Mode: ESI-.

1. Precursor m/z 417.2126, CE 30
59.014 100 C2H3O2-
113.061 14 C6H9O2-
73.029 13 C3H5O2-
254.309 10
63.010 9
353.293 9
Annotation: Ion formula probably C20H33O9-. Confidence 0.69. The spectrum may be mixed. Retention time: 672 s.

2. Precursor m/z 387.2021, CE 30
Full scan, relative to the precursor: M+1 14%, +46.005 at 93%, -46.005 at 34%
59.014 100 C2H3O2-
387.204 38 C19H31O8- (precursor)
87.009 25 C3H3O3-
62.030 19
334.938 17
105.006 16
Annotation: Ion formula probably C19H31O8-. Confidence 0.85. Retention time: 672 s.

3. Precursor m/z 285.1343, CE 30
59.014 100 C2H3O2-
87.008 28 C3H3O3-
243.124 25 C12H19O5-
Annotation: Ion C14H21O6-, likely [M-H]- of C14H22O6; structure open. Confidence 0.82. The spectrum may be mixed. Retention time: 672 s.

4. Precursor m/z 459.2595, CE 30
59.014 100 C2H3O2-
113.061 27 C6H9O2-
57.035 20 C3H5O-
444.941 17
315.219 16
Annotation: Ion formula probably C23H39O9-. Confidence 0.88. The spectrum may be mixed. Retention time: 672 s.

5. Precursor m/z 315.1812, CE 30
59.014 100 C2H3O2-
315.183 31 C16H27O6- (precursor)
87.009 29 C3H3O3-
257.105 15
104.024 14
255.233 13
213.044 12
182.942 12
277.181 11
Annotation: Ion formula C16H27O6-; adduct and structure open. This scan alone may not settle the call. Confidence 0.91. The spectrum may be mixed. Retention time: 672 s.

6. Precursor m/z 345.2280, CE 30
59.014 100 C2H3O2-
87.009 25 C3H3O3-
113.061 17 C6H9O2-
252.282 15
52.911 13
81.070 13
57.034 12 C3H5O-
Annotation: Ion formula probably C18H33O6-. Confidence 0.85. The spectrum may be mixed. Retention time: 672 s.

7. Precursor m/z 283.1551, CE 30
83.050 100 C5H7O-
283.157 85 C15H23O5- (precursor)
99.045 56 C5H7O2-
Annotation: Ion formula probably C15H23O5-. Confidence 0.62. The spectrum may be mixed. Retention time: 672 s.

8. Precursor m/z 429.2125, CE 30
59.014 100 C2H3O2-
141.904 23
123.916 21
208.815 19
Annotation: Ion formula probably C21H33O9-. Confidence 0.64. The spectrum may be mixed. Retention time: 672 s.

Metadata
Sample origin: Caenorhabditis elegans
Instrument: Thermo Orbitrap ID-X Tribrid
Run details: genotype: osm-8(dr170) ptr-23(dr180) double mutant; method: negative mode lipidomics, C18; material: whole worms (day 1 adults); time: day 1 adult; medium: NGM plates with OP50, 51 mM NaCl; sample source: C.Elegans tissue
Title: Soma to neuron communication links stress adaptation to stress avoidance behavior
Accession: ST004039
